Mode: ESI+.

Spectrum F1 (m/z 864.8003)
1) 563.661; 831
2) 565.594; 10000 C38H77O2+
3) 577.618; 6318
4) 591.616; 8291
5) 605.638; 574
6) 847.895; 1194
The ion is C54H106NO6+. Class: Glycerolipids. This scan alone may not settle the call. Estimated probability 0.97. Retention time: 28.4 min.

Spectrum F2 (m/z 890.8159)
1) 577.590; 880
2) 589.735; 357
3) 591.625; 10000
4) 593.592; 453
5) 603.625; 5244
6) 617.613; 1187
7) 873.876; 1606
The ion is C56H108NO6+. This scan alone may not settle the call. Retention time: 28.4 min.

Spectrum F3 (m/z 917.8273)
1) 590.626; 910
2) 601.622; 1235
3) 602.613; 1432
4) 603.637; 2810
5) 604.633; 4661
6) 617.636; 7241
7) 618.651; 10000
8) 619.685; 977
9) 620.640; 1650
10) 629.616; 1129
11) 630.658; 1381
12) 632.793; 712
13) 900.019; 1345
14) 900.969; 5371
Ion formula probably C57H109N2O6+. This ion alone may not settle the call. Retention time: 28.4 min.

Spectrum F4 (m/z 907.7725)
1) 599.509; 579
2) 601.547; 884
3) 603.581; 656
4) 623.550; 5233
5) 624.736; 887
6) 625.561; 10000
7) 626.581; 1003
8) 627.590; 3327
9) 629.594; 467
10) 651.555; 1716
The ion is C57H104NaO6+. This scan alone may not settle the call. Retention time: 28.5 min.

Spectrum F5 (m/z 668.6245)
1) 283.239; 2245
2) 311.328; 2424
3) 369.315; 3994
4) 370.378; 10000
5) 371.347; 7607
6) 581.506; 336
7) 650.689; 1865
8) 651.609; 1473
Ion formula probably C45H80NO2+. The selected precursor is its M+2 isotope peak. Retention time: 28.5 min.

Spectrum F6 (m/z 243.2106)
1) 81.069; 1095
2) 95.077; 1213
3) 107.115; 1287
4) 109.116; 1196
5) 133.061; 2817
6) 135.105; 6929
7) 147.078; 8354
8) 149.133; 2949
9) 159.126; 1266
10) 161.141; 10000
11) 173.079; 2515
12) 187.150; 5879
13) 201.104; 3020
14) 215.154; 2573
The ion is C18H27+. This scan alone may not settle the call. Much of the strong signal is not assigned to this ion. Retention time: 28.6 min.

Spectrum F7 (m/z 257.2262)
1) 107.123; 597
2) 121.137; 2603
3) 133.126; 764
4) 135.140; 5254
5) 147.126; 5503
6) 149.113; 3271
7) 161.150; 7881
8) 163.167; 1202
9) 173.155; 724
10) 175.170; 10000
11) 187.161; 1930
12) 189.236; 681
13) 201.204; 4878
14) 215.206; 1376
The ion is C19H29+. This scan alone may not settle the call. Much of the strong signal is not assigned to this ion. Retention time: 28.6 min.

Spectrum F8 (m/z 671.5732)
1) 135.117; 314
2) 147.117; 538 C11H15+
3) 161.133; 459 C12H17+
4) 303.230; 10000 C18H32NaO2+
5) 304.233; 1315
6) 369.352; 1503 C27H45+
7) 370.355; 362
8) 671.575; 8110 C45H76NaO2+ precursor
A weak lead: CE 18:2, C45H76O2, [M+Na]+. Estimated probability 0.57. Retention time: 28.7 min.

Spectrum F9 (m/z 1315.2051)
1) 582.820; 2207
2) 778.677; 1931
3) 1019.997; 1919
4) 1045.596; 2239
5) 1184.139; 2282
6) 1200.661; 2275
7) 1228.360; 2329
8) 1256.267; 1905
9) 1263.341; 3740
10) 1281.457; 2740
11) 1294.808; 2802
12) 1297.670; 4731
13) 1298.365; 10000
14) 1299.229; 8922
The ion is C90H156NO4+. This ion alone may not settle the call. Much of the strong signal is not assigned to this ion. Retention time: 28.7 min.

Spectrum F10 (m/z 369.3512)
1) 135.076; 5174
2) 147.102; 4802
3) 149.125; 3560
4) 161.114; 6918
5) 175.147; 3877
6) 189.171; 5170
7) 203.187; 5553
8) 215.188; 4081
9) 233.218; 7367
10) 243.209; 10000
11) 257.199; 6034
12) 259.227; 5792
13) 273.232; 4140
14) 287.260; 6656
Ion formula probably C27H45+. This scan alone may not settle the call. Much of the strong signal is not assigned to this ion. Retention time: 28.7 min.

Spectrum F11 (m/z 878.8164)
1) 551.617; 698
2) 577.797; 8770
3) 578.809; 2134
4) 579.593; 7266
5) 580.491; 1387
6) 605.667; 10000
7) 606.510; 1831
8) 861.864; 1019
Ion formula probably C55H108NO6+. This scan alone may not settle the call. Retention time: 28.7 min.

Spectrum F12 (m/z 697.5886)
1) 147.117; 487 C11H15+
2) 161.133; 438 C12H17+
3) 175.148; 331
4) 311.295; 1348 C20H39O2+
5) 312.298; 376
6) 329.246; 10000 C20H34NaO2+
7) 369.352; 1334 C27H45+
8) 697.591; 8281 C47H78NaO2+ precursor
C47H78NaO2+; most likely C47H78O2 as [M+Na]+. No structure assigned. Estimated probability 0.94. Retention time: 28.7 min.

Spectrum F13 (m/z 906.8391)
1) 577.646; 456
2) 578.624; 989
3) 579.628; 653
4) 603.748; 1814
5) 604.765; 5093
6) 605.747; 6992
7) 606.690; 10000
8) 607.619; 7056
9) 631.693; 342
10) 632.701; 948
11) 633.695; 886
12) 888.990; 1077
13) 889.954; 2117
The ion is C57H110NO6+. The selected precursor is its M+2 isotope peak. Retention time: 28.8 min.

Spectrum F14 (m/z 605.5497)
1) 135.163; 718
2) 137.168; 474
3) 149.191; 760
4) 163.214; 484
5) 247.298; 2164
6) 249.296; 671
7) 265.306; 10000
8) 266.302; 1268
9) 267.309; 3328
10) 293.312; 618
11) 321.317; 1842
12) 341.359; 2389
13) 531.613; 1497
The ion is C39H73O4+. This scan alone may not settle the call. Retention time: 28.8 min.

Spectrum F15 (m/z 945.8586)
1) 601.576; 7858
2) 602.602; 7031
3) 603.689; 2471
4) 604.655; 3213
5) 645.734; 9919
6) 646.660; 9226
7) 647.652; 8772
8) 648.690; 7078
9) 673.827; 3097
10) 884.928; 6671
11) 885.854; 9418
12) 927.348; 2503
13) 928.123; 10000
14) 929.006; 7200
Ion formula probably C59H113N2O6+. This ion alone may not settle the call. Retention time: 28.8 min.

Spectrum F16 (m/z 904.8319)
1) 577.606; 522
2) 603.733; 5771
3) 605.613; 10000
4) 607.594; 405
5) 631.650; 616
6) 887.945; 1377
Ion formula probably C57H110NO6+. This scan alone may not settle the call. Estimated probability 0.79. Retention time: 28.8 min.

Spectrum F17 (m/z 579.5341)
1) 95.085; 5342 C7H11+
2) 97.101; 2133 C7H13+
3) 109.101; 3938 C8H13+
4) 111.117; 1032 C8H15+
5) 121.101; 327 C9H13+
6) 123.117; 2253 C9H15+
7) 125.132; 347 C9H17+
8) 137.133; 1061 C10H17+
9) 151.148; 474 C11H19+
10) 165.164; 303 C12H21+
11) 221.227; 324 C16H29+
12) 239.237; 1394 C16H31O+
13) 267.269; 760 C18H35O+
14) 579.535; 10000 C37H71O4+ precursor
Ion formula probably C37H71O4+. Retention time: 28.8 min.

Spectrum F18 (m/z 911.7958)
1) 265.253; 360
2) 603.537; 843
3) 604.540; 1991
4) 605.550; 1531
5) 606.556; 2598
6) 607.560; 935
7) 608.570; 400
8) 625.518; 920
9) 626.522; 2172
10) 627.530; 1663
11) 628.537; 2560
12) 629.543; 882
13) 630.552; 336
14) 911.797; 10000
Ion formula probably C57H106NaO6+. Retention time: 28.9 min.

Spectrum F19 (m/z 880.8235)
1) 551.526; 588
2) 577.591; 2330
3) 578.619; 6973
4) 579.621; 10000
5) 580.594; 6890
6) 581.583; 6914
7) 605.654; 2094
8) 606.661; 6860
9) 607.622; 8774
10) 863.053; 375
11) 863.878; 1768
Ion formula probably C55H108NO6+. The selected precursor is its M+2 isotope peak. Retention time: 28.9 min.

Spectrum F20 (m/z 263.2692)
1) 132.138; 10000 C7H18NO+
Ion formula probably C14H35N2O2+. Estimated probability 0.74. Retention time: 29.0 min.

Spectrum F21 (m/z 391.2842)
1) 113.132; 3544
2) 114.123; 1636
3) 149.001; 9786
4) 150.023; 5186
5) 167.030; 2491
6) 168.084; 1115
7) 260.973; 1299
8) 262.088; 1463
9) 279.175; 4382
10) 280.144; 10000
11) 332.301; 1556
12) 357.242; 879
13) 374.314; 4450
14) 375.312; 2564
Ion formula probably C24H39O4+. Much of the strong signal is not assigned to this ion. Retention time: 29.1 min.

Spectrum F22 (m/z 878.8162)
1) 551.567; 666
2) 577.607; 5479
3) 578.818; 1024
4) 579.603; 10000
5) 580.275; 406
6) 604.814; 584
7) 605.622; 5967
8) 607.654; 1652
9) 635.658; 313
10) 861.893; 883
Ion formula probably C55H108NO6+. Retention time: 29.1 min.

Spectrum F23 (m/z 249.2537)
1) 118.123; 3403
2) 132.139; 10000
Fragments with one fitting formula: 132.139 C7H18NO+, 118.123 C6H16NO+. Retention time: 29.1 min.

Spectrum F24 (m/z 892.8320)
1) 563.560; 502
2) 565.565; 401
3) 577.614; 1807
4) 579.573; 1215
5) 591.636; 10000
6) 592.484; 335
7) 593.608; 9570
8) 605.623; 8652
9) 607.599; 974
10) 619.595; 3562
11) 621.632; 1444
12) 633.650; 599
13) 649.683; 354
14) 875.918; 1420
Ion formula probably C56H110NO6+. Retention time: 29.2 min.

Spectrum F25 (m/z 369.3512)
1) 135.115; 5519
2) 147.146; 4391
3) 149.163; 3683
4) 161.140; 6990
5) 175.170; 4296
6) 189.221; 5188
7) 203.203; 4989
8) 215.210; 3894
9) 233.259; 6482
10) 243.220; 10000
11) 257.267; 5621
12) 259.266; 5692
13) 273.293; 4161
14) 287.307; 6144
The ion is C27H45+. This scan alone may not settle the call. Much of the strong signal is not assigned to this ion. Retention time: 29.3 min.

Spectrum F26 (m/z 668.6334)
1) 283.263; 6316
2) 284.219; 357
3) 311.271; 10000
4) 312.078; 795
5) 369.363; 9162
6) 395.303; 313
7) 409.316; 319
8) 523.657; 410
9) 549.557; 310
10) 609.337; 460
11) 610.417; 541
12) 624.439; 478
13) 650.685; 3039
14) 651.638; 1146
The ion is C45H82NO2+. This scan alone may not settle the call. Retention time: 29.3 min.

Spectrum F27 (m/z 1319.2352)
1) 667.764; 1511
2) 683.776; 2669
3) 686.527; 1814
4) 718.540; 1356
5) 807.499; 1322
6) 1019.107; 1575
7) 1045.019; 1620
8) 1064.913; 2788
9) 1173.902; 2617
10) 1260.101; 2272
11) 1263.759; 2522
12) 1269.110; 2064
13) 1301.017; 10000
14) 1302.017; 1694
The ion is C90H160NO4+. This ion alone may not settle the call. Retention time: 29.3 min.

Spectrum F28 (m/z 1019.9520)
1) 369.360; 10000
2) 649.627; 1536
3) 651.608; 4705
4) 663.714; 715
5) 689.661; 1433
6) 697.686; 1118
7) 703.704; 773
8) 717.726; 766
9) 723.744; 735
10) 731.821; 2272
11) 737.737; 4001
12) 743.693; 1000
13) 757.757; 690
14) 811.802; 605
Ion formula probably C72H123O2+. This scan alone may not settle the call. Much of the strong signal is not assigned to this ion. Retention time: 29.3 min.

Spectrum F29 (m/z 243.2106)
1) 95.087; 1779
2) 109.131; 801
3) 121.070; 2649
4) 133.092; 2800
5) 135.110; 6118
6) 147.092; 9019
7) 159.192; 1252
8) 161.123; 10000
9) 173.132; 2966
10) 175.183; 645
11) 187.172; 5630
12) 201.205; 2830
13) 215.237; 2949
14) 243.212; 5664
The ion is C18H27+. This scan alone may not settle the call. Much of the strong signal is not assigned to this ion. Retention time: 29.3 min.

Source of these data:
Instrument: LTQ Velos ETD
Method: LC-MS/MS lipidomics positive mode
Run type: pooled QC
Project: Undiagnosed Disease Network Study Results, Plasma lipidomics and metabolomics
